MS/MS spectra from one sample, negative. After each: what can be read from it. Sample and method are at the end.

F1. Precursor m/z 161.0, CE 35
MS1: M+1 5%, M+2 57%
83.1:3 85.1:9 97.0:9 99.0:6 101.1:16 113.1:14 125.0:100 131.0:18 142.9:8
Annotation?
Best ion formula, uncertain: C6H3Cl2O-. A better scan would help confirm this. Retention 2460 s.

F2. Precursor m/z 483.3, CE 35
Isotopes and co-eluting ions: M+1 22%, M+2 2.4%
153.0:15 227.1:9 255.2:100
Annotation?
Best ion formula, uncertain: C22H44O9P-. A better scan would help confirm this. Retention 2465 s.

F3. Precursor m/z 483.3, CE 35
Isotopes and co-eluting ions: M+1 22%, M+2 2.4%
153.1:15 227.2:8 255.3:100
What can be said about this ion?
Best ion formula, uncertain: C22H44O9P-. A better scan would help confirm this. Retention 2448 s.

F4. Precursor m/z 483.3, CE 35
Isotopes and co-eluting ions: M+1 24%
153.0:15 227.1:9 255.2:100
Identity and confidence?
Best ion formula, uncertain: C22H44O9P-. A better scan would help confirm this. Retention 2457 s.

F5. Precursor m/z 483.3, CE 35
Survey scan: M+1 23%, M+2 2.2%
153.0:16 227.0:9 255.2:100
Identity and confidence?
Best ion formula, uncertain: C22H44O9P-. A better scan would help confirm this. Retention 2450 s.

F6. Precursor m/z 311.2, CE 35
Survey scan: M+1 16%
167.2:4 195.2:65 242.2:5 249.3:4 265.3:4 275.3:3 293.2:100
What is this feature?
Best ion formula, uncertain: C18H31O4-. A better scan would help confirm this. Retention 2466 s.

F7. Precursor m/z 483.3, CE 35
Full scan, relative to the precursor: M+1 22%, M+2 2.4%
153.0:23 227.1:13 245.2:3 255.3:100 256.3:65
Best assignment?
Best ion formula, uncertain: C22H44O9P-. A better scan would help confirm this. Retention 2448 s.

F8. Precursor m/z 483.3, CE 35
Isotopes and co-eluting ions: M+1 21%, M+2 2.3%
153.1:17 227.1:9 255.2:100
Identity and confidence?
A weak lead: LPG 16:0, C22H45O9P, [M-H]-. Confidence 0.59. Retention 2464 s.

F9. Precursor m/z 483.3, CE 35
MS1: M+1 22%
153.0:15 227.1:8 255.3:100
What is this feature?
Best ion formula, uncertain: C22H44O9P-. A better scan would help confirm this. Retention 2462 s.

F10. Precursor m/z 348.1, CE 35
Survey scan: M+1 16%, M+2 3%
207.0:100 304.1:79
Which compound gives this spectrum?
Best ion formula, uncertain: C16H18N3O4S-. A better scan would help confirm this. Retention 2464 s.

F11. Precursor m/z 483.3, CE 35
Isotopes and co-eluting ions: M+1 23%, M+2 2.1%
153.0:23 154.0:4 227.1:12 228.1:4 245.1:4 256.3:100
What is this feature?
A weak lead: LPG 16:0, C22H45O9P, [M-H]-. A better scan would help confirm this. Confidence 0.50. Retention 2455 s.

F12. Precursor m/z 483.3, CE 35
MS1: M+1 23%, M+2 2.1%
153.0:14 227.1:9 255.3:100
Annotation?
Best ion formula, uncertain: C22H44O9P-. A better scan would help confirm this. Retention 2458 s.

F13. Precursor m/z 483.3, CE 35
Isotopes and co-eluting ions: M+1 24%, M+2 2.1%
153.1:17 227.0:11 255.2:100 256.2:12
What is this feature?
A weak lead: LPG 16:0, C22H45O9P, [M-H]-. A better scan would help confirm this. Confidence 0.65. Retention 2452 s.

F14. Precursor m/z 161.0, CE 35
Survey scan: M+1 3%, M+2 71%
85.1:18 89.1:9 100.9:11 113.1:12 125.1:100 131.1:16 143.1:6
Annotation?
Best ion formula, uncertain: C6H3Cl2O-. May be an in-source fragment. Retention 2461 s.

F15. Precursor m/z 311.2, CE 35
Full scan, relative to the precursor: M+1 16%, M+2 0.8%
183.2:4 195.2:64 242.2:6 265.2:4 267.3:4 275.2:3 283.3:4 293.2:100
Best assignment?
Best ion formula, uncertain: C18H31O4-. A better scan would help confirm this. Retention 2464 s.

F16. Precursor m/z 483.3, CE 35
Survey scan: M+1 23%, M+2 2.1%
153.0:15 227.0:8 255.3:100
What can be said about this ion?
Best ion formula, uncertain: C22H44O9P-. A better scan would help confirm this. Retention 2455 s.

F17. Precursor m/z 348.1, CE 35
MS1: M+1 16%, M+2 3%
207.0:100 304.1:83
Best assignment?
Tentatively Ampicillin, CC1(C)SC2C(NC(=O)C(N)c3ccccc3)C(=O)N2C1C(=O)O or a related isomer (C16H19N3O4S, [M-H]-). A better scan would help confirm this. Confidence 0.68. Retention 2451 s.
Chance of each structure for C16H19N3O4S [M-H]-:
- Ampicillin, CC1(C)SC2C(NC(=O)C(N)c3ccccc3)C(=O)N2C1C(=O)O 0.68
- Penicillin T, CC1(C)SC2C(NC(=O)Cc3ccc(N)cc3)C(=O)N2C1C(=O)O 0.03
- none of these 0.29

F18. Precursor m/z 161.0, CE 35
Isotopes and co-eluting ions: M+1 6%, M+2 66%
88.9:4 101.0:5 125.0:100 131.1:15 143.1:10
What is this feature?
Best ion formula, uncertain: C6H3Cl2O-. A better scan would help confirm this. Retention 2458 s.

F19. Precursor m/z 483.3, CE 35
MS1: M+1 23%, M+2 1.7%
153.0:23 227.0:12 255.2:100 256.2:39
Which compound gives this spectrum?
Best ion formula, uncertain: C22H44O9P-. A better scan would help confirm this. Retention 2461 s.

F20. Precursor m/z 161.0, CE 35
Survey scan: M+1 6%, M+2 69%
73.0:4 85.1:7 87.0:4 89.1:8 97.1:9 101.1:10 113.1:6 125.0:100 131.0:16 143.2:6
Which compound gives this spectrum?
Best ion formula, uncertain: C6H3Cl2O-. A better scan would help confirm this. Retention 2456 s.

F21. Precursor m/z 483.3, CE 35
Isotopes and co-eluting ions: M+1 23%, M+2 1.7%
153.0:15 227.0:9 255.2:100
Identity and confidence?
Best ion formula, uncertain: C22H44O9P-. A better scan would help confirm this. Retention 2460 s.

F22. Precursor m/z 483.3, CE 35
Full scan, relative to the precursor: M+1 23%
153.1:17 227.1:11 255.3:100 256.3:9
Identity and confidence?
Best ion formula, uncertain: C22H44O9P-. A better scan would help confirm this. Retention 2454 s.

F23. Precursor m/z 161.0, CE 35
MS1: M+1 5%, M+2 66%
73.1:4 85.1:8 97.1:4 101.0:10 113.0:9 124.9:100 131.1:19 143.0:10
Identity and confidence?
Best ion formula, uncertain: C6H3Cl2O-. May be an in-source fragment. Retention 2463 s.

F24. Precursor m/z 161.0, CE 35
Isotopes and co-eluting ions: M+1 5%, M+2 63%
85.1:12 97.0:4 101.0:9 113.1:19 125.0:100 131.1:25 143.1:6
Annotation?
Ion formula C6H3Cl2O-; adduct and structure open. May be an in-source fragment. Retention 2465 s.

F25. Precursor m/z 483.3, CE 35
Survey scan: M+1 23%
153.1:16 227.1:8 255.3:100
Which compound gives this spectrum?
Best ion formula, uncertain: C22H44O9P-. A better scan would help confirm this. Retention 2453 s.

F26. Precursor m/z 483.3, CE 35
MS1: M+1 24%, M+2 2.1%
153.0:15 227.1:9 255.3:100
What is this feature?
Best ion formula, uncertain: C22H44O9P-. A better scan would help confirm this. Retention 2452 s.

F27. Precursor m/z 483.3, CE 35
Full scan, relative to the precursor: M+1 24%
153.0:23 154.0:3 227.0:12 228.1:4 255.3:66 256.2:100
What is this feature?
Best ion formula, uncertain: C22H44O9P-. A better scan would help confirm this. Retention 2457 s.

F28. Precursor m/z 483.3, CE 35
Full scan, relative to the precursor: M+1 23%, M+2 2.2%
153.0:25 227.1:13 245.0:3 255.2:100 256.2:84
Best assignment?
Best ion formula, uncertain: C22H44O9P-. A better scan would help confirm this. Retention 2450 s.

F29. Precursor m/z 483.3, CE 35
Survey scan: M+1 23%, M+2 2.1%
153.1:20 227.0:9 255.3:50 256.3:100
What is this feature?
Best ion formula, uncertain: C22H44O9P-. A better scan would help confirm this. Retention 2459 s.

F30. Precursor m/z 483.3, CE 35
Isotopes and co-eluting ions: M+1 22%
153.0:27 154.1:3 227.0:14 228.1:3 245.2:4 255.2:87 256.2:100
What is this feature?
A weak lead: LPG 16:0, C22H45O9P, [M-H]-. A better scan would help confirm this. Confidence 0.55. Retention 2463 s.

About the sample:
Listed for the study as a whole: Jatropha curcas, blank sample
Instrument: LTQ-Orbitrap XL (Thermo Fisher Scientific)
Sample metadata: organism: Jatropha curcas; tissue: fruit; dev stage: stage 2; isolate: KDRI2022_SE15_JC0002
Project: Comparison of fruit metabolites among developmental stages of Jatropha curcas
